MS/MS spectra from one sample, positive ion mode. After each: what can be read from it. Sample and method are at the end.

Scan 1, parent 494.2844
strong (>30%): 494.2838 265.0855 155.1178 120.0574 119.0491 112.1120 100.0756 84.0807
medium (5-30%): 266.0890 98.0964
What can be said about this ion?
Best ion formula, uncertain: C28H37N4O4+. What was isolated is the M+1 isotope of that ion. (p = 0.72). Eluted at 230 s.

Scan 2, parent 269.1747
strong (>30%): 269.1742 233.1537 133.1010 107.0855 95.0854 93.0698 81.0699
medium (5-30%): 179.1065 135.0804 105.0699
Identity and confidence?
Mass differences fit 2 H2O to 233.1537. Small ions: 135.0804 C9H11O+, 133.1010 C10H13+, 107.0855 C8H11+, 105.0699 C8H9+, 95.0854 C7H11+, 93.0698 C7H9+, 81.0699 C6H9+. Eluted at 230 s.

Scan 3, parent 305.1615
strong (>30%): 112.0869 [C5H10N3+] 70.0651 [C4H8N+]
medium (5-30%): 305.1598 [precursor]
weak (<5%): 177.0548 145.0284 [C9H5O2+]
Annotation?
Best ion formula, uncertain: C15H21N4O3+. (p = 0.54). Eluted at 231 s.
Chance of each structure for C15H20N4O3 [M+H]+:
COc1cc(C=CC(=O)NC2CCCN2C(=N)N)ccc1O (in silico) (13%)
other (87%)

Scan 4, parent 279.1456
strong (>30%): 114.0662 [C4H8N3O+]
medium (5-30%): 279.1448 [precursor] 206.1520 149.0232 [C8H5O3+] 120.0810 [C8H10N+] 86.0713 [C3H8N3+] 84.0806 [C5H10N+]
weak (<5%): 219.0568 180.0404 166.0861 [C9H12NO2+]
What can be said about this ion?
Likely CN(CC(=O)NC(Cc1ccccc1)C(=O)O)C(=N)N or a close isomer (C13H18N4O3, [M+H]+). (p = 0.70). Eluted at 201 s.
Chance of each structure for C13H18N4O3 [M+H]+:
CN(CC(=O)NC(Cc1ccccc1)C(=O)O)C(=N)N (70%)
other (30%)

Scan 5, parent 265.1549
strong (>30%): 248.1279 [C14H18NO3+ (loss of NH3)] 120.0808 [C8H10N+ phenylalanine immonium] 72.0808 [C4H10N+]
medium (5-30%): 265.1546 [precursor] 202.1227 [C13H16NO+ (loss of CH5NO2)] 166.0862 [C9H12NO2+ (loss of C5H9NO)] 103.0542 [C8H7+] 100.0757 [C5H10NO+] 56.0497 [C3H6N+] 55.0545 [C4H7+]
What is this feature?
Likely 2-(5-aminopentanoylamino)-3-phenylpropanoic acid, NCCCCC(=O)NC(Cc1ccccc1)C(=O)O (C14H20N2O3, [M+H]+). Likely class: Carboxylic acids and derivatives. (p = 0.72). Eluted at 211 s.
Chance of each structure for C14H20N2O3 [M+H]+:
2-(5-aminopentanoylamino)-3-phenylpropanoic acid, NCCCCC(=O)NC(Cc1ccccc1)C(=O)O (72%)
other (28%)

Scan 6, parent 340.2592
strong (>30%): 340.2590 [precursor] 322.2486 [C18H32N3O2+ (loss of H2O)] 209.1647 [C12H21N2O+] 114.0913 [C6H12NO+] 96.0807 [C6H10N+]
medium (5-30%): 227.1752 [C12H23N2O2+] 226.1912 [C12H24N3O+] 113.1073 [C6H13N2+] 79.0542 [C6H7+] 69.0699 [C5H9+]
Best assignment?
Likely O=C1CCCCCNC(=O)CCCCCNC(=O)CCCCCN1 (C18H33N3O3, [M+H]+). Likely class: Lactams. (p = 0.75). Eluted at 229 s.
Chance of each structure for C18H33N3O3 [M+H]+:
O=C1CCCCCNC(=O)CCCCCNC(=O)CCCCCN1 (75%)
other (25%)

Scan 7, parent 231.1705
strong (>30%): 86.0963 [C5H12N+] 72.0807 [C4H10N+]
medium (5-30%): 231.1702 [precursor] 214.1437 [C11H20NO3+ (loss of NH3)] 214.0862 168.1382 [C10H18NO+ (loss of CH5NO2)] 158.0963 132.1018 [C6H14NO2+ (loss of C5H9NO)] 100.0757 [C5H10NO+] 55.0544 [C4H7+]
Which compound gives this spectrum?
Ion C11H23N2O3+, likely [M+H]+ of C11H22N2O3; structure open. Likely class: Carboxylic acids and derivatives. (p = 0.99). Eluted at 207 s.
Chance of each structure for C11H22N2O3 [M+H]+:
Valylleucine, CC(C)CC(NC(=O)C(N)C(C)C)C(=O)O (20%)
ValylIsoleucine, CCC(C)C(NC(=O)C(N)C(C)C)C(=O)O (8%)
2-(5-aminopentanoylamino)-4-methylpentanoic acid, CC(C)CC(NC(=O)CCCCN)C(=O)O (5%)
other (67%)

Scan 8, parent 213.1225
strong (>30%): 70.0651 [C4H8N+]
medium (5-30%): 213.1237 [precursor] 116.0705 [C5H10NO2+ (loss of C5H7NO)] 88.0756 [C4H10NO+]
weak (<5%): 167.1543 86.0962
Which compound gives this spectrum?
[M+H]+ of C10H16N2O3; a weak lead is Pro-Pro, O=C(O)C1CCCN1C(=O)C1CCCN1 or something close to it. Likely class: Carboxylic acids and derivatives. (p = 0.58). Eluted at 227 s.
Chance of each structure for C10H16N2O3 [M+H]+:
Pro-Pro, O=C(O)C1CCCN1C(=O)C1CCCN1 (58%)
other (42%)

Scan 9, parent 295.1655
strong (>30%): 136.0757 [C8H10NO+]
medium (5-30%): 295.1650 [precursor] 166.0867 [C9H12NO2+] 120.0808 [C8H10N+] 119.0492 [C8H7O+] 86.0963 [C5H12N+] 84.0807 [C5H10N+] 84.0444 [C4H6NO+]
weak (<5%): 166.1223 [C10H16NO+] 162.0409
Which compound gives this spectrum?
Likely H-Tyr-Ile-OH, CCC(C)C(NC(=O)C(N)Cc1ccc(O)cc1)C(=O)O or a close isomer (C15H22N2O4, [M+H]+). Likely class: Carboxylic acids and derivatives. (p = 0.82). Eluted at 207 s.
Chance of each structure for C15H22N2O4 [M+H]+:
H-Tyr-Leu-OH, CC(C)CC(NC(=O)C(N)Cc1ccc(O)cc1)C(=O)O (11%)
H-Tyr-Ile-OH, CCC(C)C(NC(=O)C(N)Cc1ccc(O)cc1)C(=O)O (7%)
other (82%)

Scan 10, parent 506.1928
strong (>30%): 315.1336 [C17H19N2O4+] 269.1286 [C16H17N2O2+] 136.0758 [C8H10NO+] 119.0730 [C8H9N+•]
medium (5-30%): 478.1974 [C26H28N3O6+ (loss of CO)] 461.1703 [C26H25N2O6+ (loss of CH3NO)] 252.1018 [C16H14NO2+] 146.0601 [C9H8NO+] 134.0604 [C8H8NO+] 70.0652 [C4H8N+]
Which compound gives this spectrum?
Ion C27H28N3O7+, likely [M+H]+ of C27H27N3O7; structure open. Likely class: Carboxylic acids and derivatives. (p = 0.70). Eluted at 214 s.
Chance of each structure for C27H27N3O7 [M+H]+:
NC1Cc2ccc(O)c(c2)Oc2ccc(cc2)CC(C(=O)O)NC(=O)C(Cc2ccc(O)cc2)NC1=O (in silico) (12%)
other (88%)

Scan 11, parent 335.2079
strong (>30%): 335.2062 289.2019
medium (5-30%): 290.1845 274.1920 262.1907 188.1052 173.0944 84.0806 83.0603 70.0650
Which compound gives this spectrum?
Mass differences fit CH2O2 to 289.2019. Candidate ion formulas, none certain: C17H27N4O3+ (82% of fragment height). If right, neutral C17H26N4O3, [M+H]+. Under C17H27N4O3+: peaks explained: 289.2019 C16H25N4O+, 274.1920 C16H24N3O+, 262.1907 C15H24N3O+, 84.0806 C5H10N+, 83.0603 C4H7N2+, 70.0650 C4H8N+. Eluted at 218 s.

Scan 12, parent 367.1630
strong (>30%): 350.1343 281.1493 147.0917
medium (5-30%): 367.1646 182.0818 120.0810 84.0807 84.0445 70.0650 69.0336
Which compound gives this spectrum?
Small ions: 147.0917 C9H11N2+, 120.0810 C8H10N+, 84.0807 C5H10N+, 84.0445 C4H6NO+, 70.0650 C4H8N+, 69.0336 C4H5O+. Often a marker: 84.0807 (lysine or pipecolate immonium); isomers are possible. Eluted at 211 s.

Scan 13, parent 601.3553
strong (>30%): 213.1232 [C10H17N2O3+] 70.0651 [C4H8N+]
medium (5-30%): 344.1818 [C15H26N3O6+] 326.1714 [C15H24N3O5+] 227.1024 [C10H15N2O4+] 209.0920 [C10H13N2O3+] 116.0704 [C5H10NO2+] 74.0599 [C3H8NO+] 72.0807 [C4H10N+]
weak (<5%): 126.0548 [C6H8NO2+]
Which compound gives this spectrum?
Best ion formula, uncertain: C27H49N6O9+. (p = 0.88). Eluted at 232 s.

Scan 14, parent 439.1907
strong (>30%): 439.1908 [precursor] 358.1123 [C15H20NO9+ (loss of C2H11NO2)] 110.0712 100.0215 70.0651 [C4H8N+]
medium (5-30%): 376.1239 [C15H22NO10+ (loss of C2H9NO)] 178.0501 [C9H8NO3+] 86.0964 [C5H12N+] 84.0806 [C5H10N+] 84.0443 [C4H6NO+]
Best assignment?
Best ion formula, uncertain: C17H31N2O11+. A better scan would help confirm this. (p = 0.51). Eluted at 207 s.

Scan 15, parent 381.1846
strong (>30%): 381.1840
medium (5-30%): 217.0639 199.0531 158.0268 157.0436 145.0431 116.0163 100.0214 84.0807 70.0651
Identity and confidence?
Best ion formula, uncertain: C18H26N3O6+. What was isolated is the M+1 isotope of that ion. Eluted at 212 s.

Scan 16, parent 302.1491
strong (>30%): 285.1234 [C16H17N2O3+ (loss of NH3)] 159.0918 [C10H11N2+] 132.0806 [C9H10N+] 72.0807 [C4H10N+] 70.0652 [C4H8N+]
medium (5-30%): 170.0603 [C11H8NO+] 130.0651 [C9H8N+] 116.0706 [C5H10NO2+] 114.0549 [C5H8NO2+] 86.0964 [C5H12N+]
Annotation?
Likely trp-pro, NC(Cc1c[nH]c2ccccc12)C(=O)N1CCCC1C(=O)O or a close isomer (C16H19N3O3, [M+H]+). Likely class: Carboxylic acids and derivatives. (p = 0.80). Eluted at 226 s.
Chance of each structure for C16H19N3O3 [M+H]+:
trp-pro, NC(Cc1c[nH]c2ccccc12)C(=O)N1CCCC1C(=O)O (80%)
other (20%)

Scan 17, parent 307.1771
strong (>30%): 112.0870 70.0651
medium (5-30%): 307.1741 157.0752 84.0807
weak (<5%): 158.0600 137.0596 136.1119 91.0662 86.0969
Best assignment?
Small ions: 112.0870 C5H10N3+, 84.0807 C5H10N+, 70.0651 C4H8N+. Often a marker: 70.0651 (proline immonium); isomers are possible. Eluted at 210 s.

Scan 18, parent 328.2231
strong (>30%): 215.1389 [C10H19N2O3+] 70.0651 [C4H8N+]
medium (5-30%): 328.2224 [precursor] 229.1546 [C11H21N2O3+ (loss of C5H9NO)] 213.1597 [C11H21N2O2+] 211.1441 [C11H19N2O2+] 183.1486 [C10H19N2O+] 116.0707 [C5H10NO2+] 86.0963 [C5H12N+] 72.0807 [C4H10N+]
Best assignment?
[M+H]+ of C16H29N3O4; a weak lead is CCC(C)C(NC(=O)C1CCCN1C(=O)C(N)C(C)C)C(=O)O or something close to it. (p = 0.52). Eluted at 226 s.
Chance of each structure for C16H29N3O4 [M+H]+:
Ile-Pro-Val, CCC(C)C(N)C(=O)N1CCCC1C(=O)NC(C(=O)O)C(C)C (28%)
Leu-Pro-Val, CC(C)CC(N)C(=O)N1CCCC1C(=O)NC(C(=O)O)C(C)C (10%)
CCC(C)C(NC(=O)C1CCCN1C(=O)C(N)C(C)C)C(=O)O (3%)
other (59%)

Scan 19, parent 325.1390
strong (>30%): 325.1395 [precursor] 307.1284 [C15H19N2O5+ (loss of H2O)] 191.0815 [C10H11N2O2+]
medium (5-30%): 173.0705 [C10H9N2O+] 147.0914 [C9H11N2+] 145.0760 [C9H9N2+] 99.0440 [C5H7O2+] 81.0334 [C5H5O+] 71.0491 [C4H7O+] 69.0334 [C4H5O+]
Annotation?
Likely Quinoxalinedione + 2Methyl +, Cc1cc2[nH]c(=O)c(=O)n(CC(O)C(O)C(O)CO)c2cc1C (C15H20N2O6, [M+H]+). Likely class: Diazanaphthalenes. (p = 0.83). Eluted at 224 s.
Chance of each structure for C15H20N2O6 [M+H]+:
Quinoxalinedione + 2Methyl +, Cc1cc2[nH]c(=O)c(=O)n(CC(O)C(O)C(O)CO)c2cc1C (83%)
other (17%)

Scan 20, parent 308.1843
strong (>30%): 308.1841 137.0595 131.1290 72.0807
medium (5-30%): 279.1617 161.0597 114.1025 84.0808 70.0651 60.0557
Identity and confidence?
Small ions: 131.1290 C5H15N4+, 114.1025 C5H12N3+, 84.0808 C5H10N+, 72.0807 C4H10N+, 70.0651 C4H8N+. Often a marker: 70.0651 (proline immonium); isomers are possible. Eluted at 218 s.

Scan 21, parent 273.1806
strong (>30%): 214.1436 [C11H20NO3+ (loss of C2H5NO)] 168.1383 [C10H18NO+] 160.1081 100.0756 [C5H10NO+] 86.0964 [C5H12N+]
medium (5-30%): 255.1705 [C13H23N2O3+ (loss of H2O)] 112.0757 [C6H10NO+] 82.0650 [C5H8N+] 69.0699 [C5H9+] 55.0544 [C4H7+]
What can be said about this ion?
Best ion formula, uncertain: C13H25N2O4+. (p = 0.53). Eluted at 219 s.

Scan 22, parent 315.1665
strong (>30%): 203.1277 [C10H19O4+] 114.0662 [C4H8N3O+]
medium (5-30%): 315.1651 [precursor] 259.1901 139.1117 [C9H15O+] 121.1011 [C9H13+] 97.1012 [C7H13+] 93.0698 [C7H9+] 81.0699 [C6H9+] 69.0699 [C5H9+]
Which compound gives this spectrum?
Best ion formula, uncertain: C13H23N4O5+. The call may need more than this one scan. (p = 0.70). Eluted at 222 s.

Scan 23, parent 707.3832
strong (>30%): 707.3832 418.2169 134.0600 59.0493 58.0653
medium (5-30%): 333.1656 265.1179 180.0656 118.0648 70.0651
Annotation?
Small ions: 118.0648 C8H8N+, 70.0651 C4H8N+, 59.0493 C3H7O+, 58.0653 C3H8N+. Often a marker: 70.0651 (proline immonium); isomers are possible. Eluted at 212 s.

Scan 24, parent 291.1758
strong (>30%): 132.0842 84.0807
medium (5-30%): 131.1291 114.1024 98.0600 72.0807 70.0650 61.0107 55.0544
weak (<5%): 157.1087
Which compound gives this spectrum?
Small ions: 131.1291 C5H15N4+, 114.1024 C5H12N3+, 84.0807 C5H10N+, 72.0807 C4H10N+, 70.0650 C4H8N+, 55.0544 C4H7+. Often a marker: 84.0807 (lysine or pipecolate immonium); isomers are possible. Eluted at 224 s.

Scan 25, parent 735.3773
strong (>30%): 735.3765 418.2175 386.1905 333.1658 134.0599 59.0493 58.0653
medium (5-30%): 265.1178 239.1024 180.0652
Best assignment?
Small ions: 59.0493 C3H7O+, 58.0653 C3H8N+. Eluted at 218 s.

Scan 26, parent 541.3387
strong (>30%): 541.3381 [precursor] 191.0702 [C11H11O3+] 112.1120 [C7H14N+]
medium (5-30%): 248.1278 [C14H18NO3+] 163.0752 [C10H11O2+] 155.1178 [C8H15N2O+] 151.0754 [C9H11O2+] 129.1385 [C7H17N2+] 107.0491 [C7H7O+] 84.0807 [C5H10N+]
Best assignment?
Ion C30H45N4O5+, likely [M+H]+ of C30H44N4O5; structure open. (p = 0.90). Eluted at 214 s.

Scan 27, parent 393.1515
strong (>30%): 393.1505 [precursor] 300.1089 [C14H14N5O3+ (loss of C2H7NO3)] 240.0876 [C12H10N5O+] 216.0879 [C10H10N5O+]
medium (5-30%): 246.0983 [C11H12N5O2+] 230.1036 [C11H12N5O+] 225.0641 204.0881 [C9H10N5O+] 120.0810 [C8H10N+] 70.0651 [C4H8N+]
Which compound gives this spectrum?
Tentatively COC(=O)NC(C(=O)OC)C(O)Cc1c(C)nc2n(C)c3nc[nH]c3c(=O)n12 (C16H20N6O6, [M+H]+). Likely class: Carboxylic acids and derivatives. (p = 0.67). Eluted at 221 s.
Chance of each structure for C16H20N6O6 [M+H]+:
COC(=O)NC(C(=O)OC)C(O)Cc1c(C)nc2n(C)c3nc[nH]c3c(=O)n12 (67%)
other (33%)

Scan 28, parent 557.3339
strong (>30%): 557.3325 [precursor] 191.0702 [C11H11O3+] 112.1121 [C7H14N+]
medium (5-30%): 248.1286 [C14H18NO3+] 163.0756 [C10H11O2+] 129.1384 [C7H17N2+] 123.0439 [C7H7O2+] 84.0807 [C5H10N+] 72.0806 [C4H10N+] 70.0653 [C4H8N+]
What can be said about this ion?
Ion C30H45N4O6+, likely [M+H]+ of C30H44N4O6; structure open. (p = 0.82). Eluted at 206 s.
Chance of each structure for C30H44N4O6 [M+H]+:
COc1ccc(C=CC(=O)NCCCNCCCCN(CCCN)C(=O)CCc2ccc(O)c(O)c2)cc1OC (in silico) (6%)
COc1ccc(C=CC(=O)NCCCNCCCCNCCCNC(=O)CCc2ccc(O)c(O)c2)cc1OC (in silico) (5%)
other (89%)

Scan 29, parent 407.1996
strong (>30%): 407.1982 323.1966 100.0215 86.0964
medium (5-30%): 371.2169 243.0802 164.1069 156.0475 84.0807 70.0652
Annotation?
Candidate ion formulas, none certain: C21H31N2O4S+ (86% of fragment height). If right, neutral C21H30N2O4S, [M+H]+. Under C21H31N2O4S+: peaks explained: 323.1966 C17H27N2O4+, 243.0802 C10H15N2O3S+, 164.1069 C10H14NO+, 156.0475 C7H10NOS+, 100.0215 C4H6NS+, 86.0964 C5H12N+, 84.0807 C5H10N+, 70.0652 C4H8N+. Eluted at 225 s.

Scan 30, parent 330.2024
strong (>30%): 132.0443 [C8H6NO+] 116.0705 [C5H10NO2+] 70.0651 [C4H8N+]
medium (5-30%): 244.1076 215.1390 [C10H19N2O3+] 187.1440 [C9H19N2O2+] 137.0470 [C7H7NO2+•] 105.0572 [C7H7N+•] 86.0963 [C5H12N+] 74.0600 [C3H8NO+]
Identity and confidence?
Ion C15H28N3O5+, likely [M+H]+ of C15H27N3O5; structure open. Likely class: Carboxylic acids and derivatives. (p = 0.95). Eluted at 209 s.
Chance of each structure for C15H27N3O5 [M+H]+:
Thr-Leu-Pro, CC(C)CC(NC(=O)C(N)C(C)O)C(=O)N1CCCC1C(=O)O (9%)
Thr-Ile-Pro, CCC(C)C(NC(=O)C(N)C(C)O)C(=O)N1CCCC1C(=O)O (9%)
other (82%)

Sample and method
Sample origin: Mus musculus
Acquired on: Q Exactive
Genotype: Baat knockout
Material: feces
Extract: 70% methanol
Data set: BAAT knockout mouse metabolome
MassIVE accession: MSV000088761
